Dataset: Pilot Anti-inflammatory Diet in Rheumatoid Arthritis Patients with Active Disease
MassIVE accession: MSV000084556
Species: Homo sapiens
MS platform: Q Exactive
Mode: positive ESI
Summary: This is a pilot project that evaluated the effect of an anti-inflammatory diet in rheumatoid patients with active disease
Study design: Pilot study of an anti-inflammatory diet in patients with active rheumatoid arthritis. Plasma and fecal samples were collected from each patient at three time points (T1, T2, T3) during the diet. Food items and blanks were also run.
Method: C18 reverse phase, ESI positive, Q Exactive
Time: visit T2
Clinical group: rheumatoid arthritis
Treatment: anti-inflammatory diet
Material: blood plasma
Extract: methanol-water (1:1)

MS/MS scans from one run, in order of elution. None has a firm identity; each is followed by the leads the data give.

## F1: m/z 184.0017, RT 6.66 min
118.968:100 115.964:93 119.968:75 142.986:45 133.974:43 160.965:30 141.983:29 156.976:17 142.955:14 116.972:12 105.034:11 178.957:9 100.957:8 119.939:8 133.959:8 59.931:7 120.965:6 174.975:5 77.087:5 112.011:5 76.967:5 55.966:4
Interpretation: Reads as inorganic or metal-containing ion. Confidence 0.80.

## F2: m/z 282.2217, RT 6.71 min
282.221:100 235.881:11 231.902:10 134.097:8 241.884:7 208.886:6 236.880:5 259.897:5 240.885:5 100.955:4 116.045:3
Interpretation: Best ion formula, uncertain: C20H28N+.

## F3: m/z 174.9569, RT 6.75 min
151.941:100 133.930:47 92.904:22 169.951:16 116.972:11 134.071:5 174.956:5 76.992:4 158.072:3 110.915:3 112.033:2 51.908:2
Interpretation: Reads as inorganic or metal-containing ion. Confidence 0.80.

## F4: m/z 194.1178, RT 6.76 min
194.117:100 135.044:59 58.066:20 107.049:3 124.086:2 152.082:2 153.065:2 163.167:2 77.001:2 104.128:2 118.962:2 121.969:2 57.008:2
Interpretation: Tentatively (4-carboxyphenyl)methyl-trimethylazanium, C[N+](C)(C)Cc1ccc(C(=O)O)cc1 (C11H16NO2, [M]+). Confidence 0.57.
Peak formulas, by exact mass: 58.066 C3H8N+ loss of C8H8O2; 107.049 C7H7O+ loss of C4H9NO; 135.044 C8H7O2+ loss of C3H9N; 194.117 C11H16NO2+ (precursor)
Structure candidates for C11H16NO2 [M]+, most likely first: 0.57 (4-carboxyphenyl)methyl-trimethylazanium, C[N+](C)(C)Cc1ccc(C(=O)O)cc1; 0.06 (3-carboxyphenyl)methyl-trimethylazanium, C[N+](C)(C)Cc1cccc(C(=O)O)c1; 0.37 other

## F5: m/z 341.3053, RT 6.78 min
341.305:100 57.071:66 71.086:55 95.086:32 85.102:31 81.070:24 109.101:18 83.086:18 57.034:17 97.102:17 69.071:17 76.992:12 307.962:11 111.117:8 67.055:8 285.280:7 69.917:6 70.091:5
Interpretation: Probably MG 18:0, C21H42O4, as [M+H-H2O]+. Confidence 0.80.
Peak formulas, by exact mass: 57.034 C3H5O+; 57.071 C4H9+; 67.055 C5H7+; 69.071 C5H9+; 71.086 C5H11+; 81.070 C6H9+; 83.086 C6H11+; 85.102 C6H13+; 95.086 C7H11+; 97.102 C7H13+; 109.101 C8H13+; 111.117 C8H15+; 285.280 C18H37O2+ loss of C3H4O; 341.305 C21H41O3+ (precursor)

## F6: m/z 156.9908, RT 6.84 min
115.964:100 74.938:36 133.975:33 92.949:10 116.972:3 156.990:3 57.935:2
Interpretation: Reads as inorganic or metal-containing ion. Confidence 0.80.

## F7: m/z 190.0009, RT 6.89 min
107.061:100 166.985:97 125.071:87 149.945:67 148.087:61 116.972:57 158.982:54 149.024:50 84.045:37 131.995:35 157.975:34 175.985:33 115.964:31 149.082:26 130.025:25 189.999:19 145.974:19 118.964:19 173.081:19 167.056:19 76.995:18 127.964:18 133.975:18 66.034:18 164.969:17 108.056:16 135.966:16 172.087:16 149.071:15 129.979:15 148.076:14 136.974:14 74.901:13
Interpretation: Precursor loses CH4O to 157.975, C2H4O2 to 129.979. Formula: undetermined. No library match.

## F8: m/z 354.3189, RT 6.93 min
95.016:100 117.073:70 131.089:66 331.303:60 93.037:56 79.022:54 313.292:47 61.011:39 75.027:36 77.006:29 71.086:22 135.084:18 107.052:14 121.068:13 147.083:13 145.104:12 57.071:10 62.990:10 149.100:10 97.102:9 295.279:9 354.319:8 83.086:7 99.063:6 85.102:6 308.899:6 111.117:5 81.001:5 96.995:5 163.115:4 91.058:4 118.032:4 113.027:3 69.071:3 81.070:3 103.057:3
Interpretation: Fragments with one fitting formula: 111.117 C8H15+, 97.102 C7H13+, 83.086 C6H11+. Formula: undetermined. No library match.

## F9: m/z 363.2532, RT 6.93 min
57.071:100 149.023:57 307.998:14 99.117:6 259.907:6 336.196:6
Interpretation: [M+H]+ of C22H34O4; a weak lead is Diheptyl phthalate, CCCCCCCOC(=O)c1ccccc1C(=O)OCCCCCCC or something close to it. Class: Benzene and substituted derivatives. Confidence 0.64.
Peak formulas, by exact mass: 57.071 C4H9+; 99.117 C7H15+; 149.023 C8H5O3+
Structure candidates for C22H34O4 [M+H]+, most likely first: 0.30 Diisoheptyl phthalate, CC(C)CCCCOC(=O)c1ccccc1C(=O)OCCCCC(C)C; 0.13 Diheptyl phthalate, CCCCCCCOC(=O)c1ccccc1C(=O)OCCCCCCC; 0.08 bis(4,4-dimethylpentyl) benzene-1,2-dicarboxylate, CC(C)(C)CCCOC(=O)c1ccccc1C(=O)OCCCC(C)(C)C; 0.05 bis(2-ethylpentyl) benzene-1,2-dicarboxylate, CCCC(CC)COC(=O)c1ccccc1C(=O)OCC(CC)CCC; 0.05 bis(4-methylhexyl) benzene-1,2-dicarboxylate, CCC(C)CCCOC(=O)c1ccccc1C(=O)OCCCC(C)CC; 0.39 other

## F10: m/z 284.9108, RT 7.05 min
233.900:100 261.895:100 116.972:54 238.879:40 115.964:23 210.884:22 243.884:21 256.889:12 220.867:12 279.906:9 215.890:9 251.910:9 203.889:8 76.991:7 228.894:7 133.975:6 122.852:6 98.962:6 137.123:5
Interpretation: Reads as inorganic or metal-containing ion. Confidence 0.80.

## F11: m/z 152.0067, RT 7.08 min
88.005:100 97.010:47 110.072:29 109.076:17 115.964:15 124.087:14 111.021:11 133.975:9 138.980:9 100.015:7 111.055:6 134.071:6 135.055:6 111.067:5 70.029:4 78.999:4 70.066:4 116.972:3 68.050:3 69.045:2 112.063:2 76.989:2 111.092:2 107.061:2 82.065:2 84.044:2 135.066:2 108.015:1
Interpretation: Best ion formula, uncertain: C3H3N3NaO3+. Another ion of the same compound would help confirm this. Much of the strong signal is not assigned to this ion.

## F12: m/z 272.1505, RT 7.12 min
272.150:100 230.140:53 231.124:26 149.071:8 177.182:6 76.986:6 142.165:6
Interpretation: Precursor loses C2H2O to 230.140. Formula: undetermined. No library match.

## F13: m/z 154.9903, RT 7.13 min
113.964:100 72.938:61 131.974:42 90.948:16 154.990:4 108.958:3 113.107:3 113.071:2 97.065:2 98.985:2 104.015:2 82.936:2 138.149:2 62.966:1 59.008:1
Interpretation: Reads as inorganic or metal-containing ion. Confidence 0.80.

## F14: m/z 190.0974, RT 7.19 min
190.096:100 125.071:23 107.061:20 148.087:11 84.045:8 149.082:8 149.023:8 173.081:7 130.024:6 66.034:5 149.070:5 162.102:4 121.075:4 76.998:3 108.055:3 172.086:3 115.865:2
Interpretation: Precursor loses H2O to 172.086, CO to 162.102, C2H2O to 148.087. Tentative formulas, best first: C10H12N3O+ (score 0.84, explains 43%). If right, neutral C10H11N3O, [M+H]+. Assuming C10H12N3O+: peaks explained: 162.102 C9H12N3+, 149.070 C8H9N2O+, 148.087 C8H10N3+, 125.071 C6H9N2O+, 121.075 C7H9N2+, 108.055 C5H6N3+, 107.061 C6H7N2+, 84.045 C4H6NO+, 66.034 C4H4N+. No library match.

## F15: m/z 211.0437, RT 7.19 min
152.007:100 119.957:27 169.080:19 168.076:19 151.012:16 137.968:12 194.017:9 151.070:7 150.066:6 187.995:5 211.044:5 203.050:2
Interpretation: Tentative formulas, best first: C6H16BrN2O+ (score 0.12, explains 59%). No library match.

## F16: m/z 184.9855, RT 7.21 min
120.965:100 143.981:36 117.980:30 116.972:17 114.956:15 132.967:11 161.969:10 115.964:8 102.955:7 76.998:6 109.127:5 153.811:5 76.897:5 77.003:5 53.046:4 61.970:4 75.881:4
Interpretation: Reads as inorganic or metal-containing ion. A better scan would help confirm this. Confidence 0.78.
